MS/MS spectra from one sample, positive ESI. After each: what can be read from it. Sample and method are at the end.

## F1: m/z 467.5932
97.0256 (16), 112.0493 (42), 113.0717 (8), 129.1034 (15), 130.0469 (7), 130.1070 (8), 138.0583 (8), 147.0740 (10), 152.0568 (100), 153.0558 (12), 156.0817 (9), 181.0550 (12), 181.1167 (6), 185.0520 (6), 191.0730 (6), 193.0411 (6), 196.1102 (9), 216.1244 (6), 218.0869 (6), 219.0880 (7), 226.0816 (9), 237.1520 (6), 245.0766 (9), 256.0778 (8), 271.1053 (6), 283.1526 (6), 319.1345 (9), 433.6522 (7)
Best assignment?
Fragments with one fitting formula: 147.0740 C5H11N2O3+, 113.0717 C5H9N2O+. No formula scored well. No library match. Eluted at 2.6 min.

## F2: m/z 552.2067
112.0522 (10), 129.1015 (8, C6H13N2O+), 130.0467 (19), 136.0602 (24), 152.0568 (7), 157.0963 (6, C7H13N2O2+), 173.0565 (6), 178.0939 (6), 190.0527 (6, C7H12NO3S+), 201.1215 (10, C9H17N2O3+), 203.0991 (100), 204.1035 (17), 219.1000 (9, C13H15O3+), 233.1229 (6, C8H17N4O4+), 241.0726 (6), 241.1151 (6, C11H17N2O4+), 244.1326 (11), 245.0742 (8), 258.1088 (12), 259.1008 (6), 285.0832 (8), 327.1291 (7), 350.1221 (6), 355.1337 (6), 366.1709 (7), 380.2432 (6), 386.1648 (9), 516.2114 (6)
Identity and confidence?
Best ion formula, uncertain: C24H34N5O8S+. Eluted at 2.7 min.
Candidates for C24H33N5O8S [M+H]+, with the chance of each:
  O=C(O)CN1CCN(CC(=O)O)CCN(CC(=O)O)C(Cc2ccc(N=C=S)cc2)CN(CC(=O)O)CC1, p=0.40
  none of these, p=0.60

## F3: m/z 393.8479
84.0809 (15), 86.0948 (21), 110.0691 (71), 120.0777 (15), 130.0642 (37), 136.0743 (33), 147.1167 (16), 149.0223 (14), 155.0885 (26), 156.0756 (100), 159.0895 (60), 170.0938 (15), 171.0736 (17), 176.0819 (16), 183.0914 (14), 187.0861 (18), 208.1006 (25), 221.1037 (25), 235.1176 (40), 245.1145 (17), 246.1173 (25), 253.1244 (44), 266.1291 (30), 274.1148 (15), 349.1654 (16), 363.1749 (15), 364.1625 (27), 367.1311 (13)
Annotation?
Fragments with one fitting formula: 86.0948 C5H12N+, 84.0809 C5H10N+. Commonly read as 86.0948 (leucine or isoleucine immonium), 84.0809 (lysine or pipecolate immonium), though other structures fit. No formula scored well. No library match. Eluted at 2.9 min.

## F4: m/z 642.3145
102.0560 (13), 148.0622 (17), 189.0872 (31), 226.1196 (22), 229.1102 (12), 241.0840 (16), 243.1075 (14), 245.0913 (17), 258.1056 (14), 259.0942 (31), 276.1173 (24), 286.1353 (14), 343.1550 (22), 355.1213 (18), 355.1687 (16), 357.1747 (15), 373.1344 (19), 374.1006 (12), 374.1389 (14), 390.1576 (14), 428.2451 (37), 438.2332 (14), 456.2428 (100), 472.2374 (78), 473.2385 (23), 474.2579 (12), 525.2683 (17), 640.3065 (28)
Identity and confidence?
Tentative formulas, best first: C37H44N3O7+ (score 0.11, explains 95%). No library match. Eluted at 3.1 min.

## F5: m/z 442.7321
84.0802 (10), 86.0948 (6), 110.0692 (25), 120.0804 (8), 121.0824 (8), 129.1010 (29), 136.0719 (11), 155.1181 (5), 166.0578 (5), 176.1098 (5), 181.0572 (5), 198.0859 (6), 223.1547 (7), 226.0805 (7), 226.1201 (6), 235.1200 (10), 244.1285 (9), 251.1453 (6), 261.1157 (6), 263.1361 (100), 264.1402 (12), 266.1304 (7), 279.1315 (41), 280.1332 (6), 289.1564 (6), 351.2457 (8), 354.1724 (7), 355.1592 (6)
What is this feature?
Fragments with one fitting formula: 120.0804 C8H10N+, 86.0948 C5H12N+, 84.0802 C5H10N+. No formula scored well. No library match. Eluted at 3.1 min.

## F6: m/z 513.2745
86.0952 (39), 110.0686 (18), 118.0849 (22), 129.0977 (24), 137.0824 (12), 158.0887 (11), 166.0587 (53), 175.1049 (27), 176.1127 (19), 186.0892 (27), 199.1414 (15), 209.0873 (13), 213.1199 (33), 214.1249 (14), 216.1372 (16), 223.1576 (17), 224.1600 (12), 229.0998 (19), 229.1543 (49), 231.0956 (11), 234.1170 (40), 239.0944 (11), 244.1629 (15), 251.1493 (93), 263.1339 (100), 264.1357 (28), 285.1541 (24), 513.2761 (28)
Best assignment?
Fragments with one fitting formula: 118.0849 C5H12NO2+, 86.0952 C5H12N+. Commonly read as 86.0952 (leucine or isoleucine immonium), though other structures fit. No formula scored well. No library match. Eluted at 3.2 min.

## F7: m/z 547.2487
86.0942 (10, C5H12N+), 102.0519 (25), 110.0617 (11), 116.0676 (20), 127.0834 (10), 129.1038 (20), 136.0742 (23, C8H10NO+), 137.0741 (10), 141.1011 (10, C7H13N2O+), 156.0752 (8, C6H10N3O2+), 159.0886 (16), 173.1298 (15, C13H17+), 181.0950 (9, C9H13N2O2+), 183.1090 (13, C4H15N4O4+), 185.0906 (9, C8H13N2O3+), 187.1435 (9, C9H19N2O2+), 213.0985 (10), 227.1041 (11), 229.1148 (9), 233.1235 (100, C8H17N4O4+), 234.1283 (14), 235.1206 (11, C16H15N2+), 245.0885 (9), 261.1212 (28, C14H17N2O3+), 262.1280 (18), 270.1312 (10), 285.0828 (12), 302.1155 (15)
Best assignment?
Best ion formula, uncertain: C25H35N6O8+. The call may need more than this one scan. Eluted at 3.3 min.

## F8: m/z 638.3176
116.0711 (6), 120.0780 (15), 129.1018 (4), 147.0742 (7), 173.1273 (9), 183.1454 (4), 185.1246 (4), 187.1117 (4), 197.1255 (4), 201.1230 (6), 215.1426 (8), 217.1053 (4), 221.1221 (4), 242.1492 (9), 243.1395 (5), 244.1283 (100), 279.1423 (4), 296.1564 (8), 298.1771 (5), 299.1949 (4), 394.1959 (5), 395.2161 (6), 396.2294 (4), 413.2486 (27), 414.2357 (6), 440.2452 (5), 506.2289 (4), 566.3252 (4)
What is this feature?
Fragments with one fitting formula: 147.0742 C5H11N2O3+, 116.0711 C5H10NO2+. No formula scored well. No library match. Eluted at 3.4 min.

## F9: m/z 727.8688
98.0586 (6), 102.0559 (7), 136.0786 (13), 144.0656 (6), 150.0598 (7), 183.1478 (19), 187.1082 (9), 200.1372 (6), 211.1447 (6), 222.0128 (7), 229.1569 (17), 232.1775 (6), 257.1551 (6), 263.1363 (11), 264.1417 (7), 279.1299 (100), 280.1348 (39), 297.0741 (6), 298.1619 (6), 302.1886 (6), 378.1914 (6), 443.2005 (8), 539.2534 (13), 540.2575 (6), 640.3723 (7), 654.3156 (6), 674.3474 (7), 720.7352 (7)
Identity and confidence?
Fragments with one fitting formula: 102.0559 C4H8NO2+. No formula scored well. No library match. Eluted at 4.5 min.

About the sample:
Species: Mus musculus
MS platform: maXis
Preparation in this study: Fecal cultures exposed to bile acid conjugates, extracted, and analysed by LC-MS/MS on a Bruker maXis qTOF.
Treatment: Tyr-conjugated bile acid
Dose: 50 uM
Material: fecal culture
Method: LC-MS maXis
Data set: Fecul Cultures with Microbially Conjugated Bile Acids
